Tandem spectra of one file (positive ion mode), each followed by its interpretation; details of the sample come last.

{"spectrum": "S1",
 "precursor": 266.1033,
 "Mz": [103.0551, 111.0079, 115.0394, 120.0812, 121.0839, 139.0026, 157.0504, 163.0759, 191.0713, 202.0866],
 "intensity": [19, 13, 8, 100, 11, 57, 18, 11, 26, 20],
 "label": ["C8H7+", "C5H3O3+", "C5H7O3+", "C8H10N+ phenylalanine immonium", "", "", "C7H9O4+", "C10H11O2+", "C11H11O3+ loss of C2H5NO2", "C12H12NO2+ loss of CH2O2 + H2O"]}
Assignment: Likely N-succinyl-phenylalanine, O=C(O)CCC(=O)NC(Cc1ccccc1)C(=O)O (C13H15NO5, [M+H]+). Class: Carboxylic acids and derivatives. Observed at 3.1 min.
Chance of each structure for C13H15NO5 [M+H]+: 73% N-succinyl-phenylalanine, O=C(O)CCC(=O)NC(Cc1ccccc1)C(=O)O; 27% other

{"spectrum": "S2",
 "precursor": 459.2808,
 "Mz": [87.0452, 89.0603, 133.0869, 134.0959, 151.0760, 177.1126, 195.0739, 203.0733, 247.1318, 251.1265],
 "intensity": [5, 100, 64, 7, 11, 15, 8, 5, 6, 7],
 "label": ["C4H7O2+", "C4H9O2+", "C6H13O3+", "", "C9H11O2+", "C8H17O4+", "", "", "", ""]}
Assignment: Likely decaethylene glycol, OCCOCCOCCOCCOCCOCCOCCOCCOCCOCCO (C20H42O11, [M+H]+). Class: Organooxygen compounds. Observed at 3.1 min.
Chance of each structure for C20H42O11 [M+H]+: 84% decaethylene glycol, OCCOCCOCCOCCOCCOCCOCCOCCOCCOCCO; 16% other

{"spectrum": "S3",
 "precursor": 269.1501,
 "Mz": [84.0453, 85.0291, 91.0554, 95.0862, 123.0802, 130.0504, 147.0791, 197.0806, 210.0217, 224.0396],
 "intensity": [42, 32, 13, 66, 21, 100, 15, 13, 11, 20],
 "label": ["C4H6NO+", "C4H5O2+", "C7H7+", "C7H11+", "C8H11O+", "C5H8NO3+", "", "", "", ""]}
Assignment: Best ion formula, uncertain: C13H21N2O4+. A better scan would help confirm this. Observed at 3.2 min.

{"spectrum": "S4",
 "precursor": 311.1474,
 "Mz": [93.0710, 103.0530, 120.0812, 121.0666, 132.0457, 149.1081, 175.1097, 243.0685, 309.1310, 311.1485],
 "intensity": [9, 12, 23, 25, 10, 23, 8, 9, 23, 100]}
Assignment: Low-mass fragments fit 149.1081 C9H13N2+, 120.0812 C8H10N+, 93.0710 C7H9+. Possible markers: 120.0812 (phenylalanine immonium). Observed at 3.2 min.

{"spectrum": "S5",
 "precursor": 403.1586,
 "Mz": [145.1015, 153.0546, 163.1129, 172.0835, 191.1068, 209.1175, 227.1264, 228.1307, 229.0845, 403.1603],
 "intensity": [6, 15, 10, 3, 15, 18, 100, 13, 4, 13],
 "label": ["C11H13+", "C8H9O3+", "C11H15O+", "", "C12H15O2+", "C12H17O3+", "C10H20NaO4+", "", "", "C16H28NaO10+ (precursor)"]}
Assignment: Composition C16H28NaO10+; not identified further. A better scan would help confirm this. Observed at 3.3 min.

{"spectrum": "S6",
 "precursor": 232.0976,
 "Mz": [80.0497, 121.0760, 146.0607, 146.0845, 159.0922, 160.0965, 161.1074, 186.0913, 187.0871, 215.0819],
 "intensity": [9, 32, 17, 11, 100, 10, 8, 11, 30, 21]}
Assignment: Best ion formula, uncertain: C13H14NO3+. The call may need more than this one scan. Some main peaks are unassigned, so the spectrum may be mixed. Observed at 3.3 min.

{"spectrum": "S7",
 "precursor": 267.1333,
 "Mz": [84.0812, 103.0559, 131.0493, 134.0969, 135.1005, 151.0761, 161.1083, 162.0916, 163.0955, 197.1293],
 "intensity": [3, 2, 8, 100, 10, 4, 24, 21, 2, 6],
 "label": ["", "", "C9H7O+", "C9H12N+", "", "C9H11O2+", "C10H13N2+", "C10H12NO+", "", "C10H17N2O2+ loss of C3H2O2"]}
Assignment: Likely formula C13H18N2O4 ([M+H]+, ion C13H19N2O4+). Class: Carboxylic acids and derivatives. A better scan would help confirm this. Observed at 3.3 min.
Chance of each structure for C13H18N2O4 [M+H]+: 16% CC(=O)NC(CCCCn1cccc1C=O)C(=O)O (in silico); 84% other

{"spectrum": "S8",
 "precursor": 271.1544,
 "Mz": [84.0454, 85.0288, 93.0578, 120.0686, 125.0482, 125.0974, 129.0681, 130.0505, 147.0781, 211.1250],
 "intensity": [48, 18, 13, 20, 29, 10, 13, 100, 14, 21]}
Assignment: Low-mass fragments fit 125.0974 C8H13O+, 85.0288 C4H5O2+, 84.0454 C4H6NO+. Possible markers: 84.0454 (glutamate or glutamine fragment). Observed at 3.5 min.

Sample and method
Sample origin: Homo sapiens
Instrument: maXis
Clinical group: pregnant
Treatment: before probiotic supplement
Method: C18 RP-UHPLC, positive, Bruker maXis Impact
Material: urine
Project: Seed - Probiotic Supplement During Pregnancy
